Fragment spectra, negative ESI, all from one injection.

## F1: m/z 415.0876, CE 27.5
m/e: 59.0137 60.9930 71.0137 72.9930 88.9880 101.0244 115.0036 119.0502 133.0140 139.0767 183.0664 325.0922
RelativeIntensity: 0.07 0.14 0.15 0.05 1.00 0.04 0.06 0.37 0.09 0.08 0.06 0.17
ion: [C2H3O2-] [CHO3-] [C3H3O2-] [C2HO3-] [C2HO4-] [C4H5O3-] [C4H3O4-] [C8H7O-] [C4H5O5-] [C8H11O2-] [C9H11O4-] -
Result: Tentative composition C17H19O12-.

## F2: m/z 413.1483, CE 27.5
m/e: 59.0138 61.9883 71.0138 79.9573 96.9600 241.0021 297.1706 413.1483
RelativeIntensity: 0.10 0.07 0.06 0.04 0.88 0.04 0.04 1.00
ion: [C2H3O2-] - [C3H3O2-] - [HO4S-] [C6H9O8S-] - [precursor]
Result: Ion C16H29O10S-, likely [M-H]- of C16H30O10S; structure open.

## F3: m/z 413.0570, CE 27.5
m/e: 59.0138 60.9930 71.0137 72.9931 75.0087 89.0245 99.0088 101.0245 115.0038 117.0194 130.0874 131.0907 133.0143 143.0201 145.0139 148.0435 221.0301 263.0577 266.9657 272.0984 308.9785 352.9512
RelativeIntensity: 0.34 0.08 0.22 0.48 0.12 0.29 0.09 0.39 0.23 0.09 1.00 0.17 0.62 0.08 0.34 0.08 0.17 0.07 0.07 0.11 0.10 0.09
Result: By mass alone: 130.0874 C6H12NO2-, 115.0038 C4H3O4-, 101.0245 C4H5O3-, 99.0088 C4H3O3-, 89.0245 C3H5O3-, 75.0087 C2H3O3-, 72.9931 C2HO3-, 71.0137 C3H3O2-, 59.0138 C2H3O2-. Commonly read as 89.0245 (lactate), though other structures fit. No confident formula. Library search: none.

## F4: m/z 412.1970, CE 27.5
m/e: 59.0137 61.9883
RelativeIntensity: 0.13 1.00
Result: By mass alone: 59.0137 C2H3O2-. Ranked ion formulas (unconfirmed): C20H30NO8-, score 0.51. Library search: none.

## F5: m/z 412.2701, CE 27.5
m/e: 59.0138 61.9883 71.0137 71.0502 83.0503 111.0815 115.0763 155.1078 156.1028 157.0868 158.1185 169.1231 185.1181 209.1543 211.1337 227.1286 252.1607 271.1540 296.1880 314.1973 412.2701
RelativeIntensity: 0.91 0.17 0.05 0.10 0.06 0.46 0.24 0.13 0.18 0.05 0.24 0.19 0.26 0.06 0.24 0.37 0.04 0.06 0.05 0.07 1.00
ion: [C2H3O2-] - [C3H3O2-] [C4H7O-] [C5H7O-] [C7H11O-] [C6H11O2-] [C9H15O2-] [C8H14NO2-] [C8H13O3-] [C8H16NO2-] [C10H17O2-] [C10H17O3-] - [C12H19O3-] [C12H19O4-] [C14H22NO3-] - [C16H26NO4-] [C16H28NO5- (loss of C6H10O)] [precursor]
Result: Tentative composition C22H38NO6-.

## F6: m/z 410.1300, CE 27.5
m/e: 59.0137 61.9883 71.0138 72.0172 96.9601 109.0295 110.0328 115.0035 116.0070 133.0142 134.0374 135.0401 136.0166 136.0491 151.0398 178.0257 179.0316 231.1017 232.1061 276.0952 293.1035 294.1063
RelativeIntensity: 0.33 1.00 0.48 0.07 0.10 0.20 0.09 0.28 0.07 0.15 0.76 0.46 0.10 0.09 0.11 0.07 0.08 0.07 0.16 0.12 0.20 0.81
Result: By mass alone: 115.0035 C4H3O4-, 109.0295 C6H5O2-, 71.0138 C3H3O2-, 59.0137 C2H3O2-. No confident formula. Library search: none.

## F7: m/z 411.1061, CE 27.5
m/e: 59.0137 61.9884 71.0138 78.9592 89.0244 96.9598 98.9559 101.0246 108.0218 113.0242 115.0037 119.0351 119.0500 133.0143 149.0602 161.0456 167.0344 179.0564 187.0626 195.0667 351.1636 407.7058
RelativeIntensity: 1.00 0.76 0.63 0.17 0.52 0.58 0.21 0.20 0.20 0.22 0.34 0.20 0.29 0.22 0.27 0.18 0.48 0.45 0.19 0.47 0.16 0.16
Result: By mass alone: 115.0037 C4H3O4-, 101.0246 C4H5O3-, 89.0244 C3H5O3-, 71.0138 C3H3O2-, 59.0137 C2H3O2-. Commonly read as 89.0244 (lactate), though other structures fit. No confident formula. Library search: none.

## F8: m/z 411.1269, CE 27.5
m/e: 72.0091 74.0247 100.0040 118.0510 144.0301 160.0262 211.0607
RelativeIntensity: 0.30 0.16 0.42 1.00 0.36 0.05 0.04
ion: [C2H2NO2-] [C2H4NO2- glycinate] [C3H2NO3-] [C4H8NO3-] [C5H6NO4-] - -
Result: [M-H]- of C15H20N6O8, probably N6-Threonylcarbamoyladenosine, CC(O)C(NC(=O)Nc1ncnc2c1ncn2C1OC(CO)C(O)C1O)C(=O)O.
Possible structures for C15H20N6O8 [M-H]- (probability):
  N6-Threonylcarbamoyladenosine, CC(O)C(NC(=O)Nc1ncnc2c1ncn2C1OC(CO)C(O)C1O)C(=O)O 86%
  something else 14%

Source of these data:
Species named by the depositors: Solanum nigrum
Mass spectrometer: Q Exactive
Title: Reference metabolome of Solanum nigrum, several tissues, redundant spectra removed
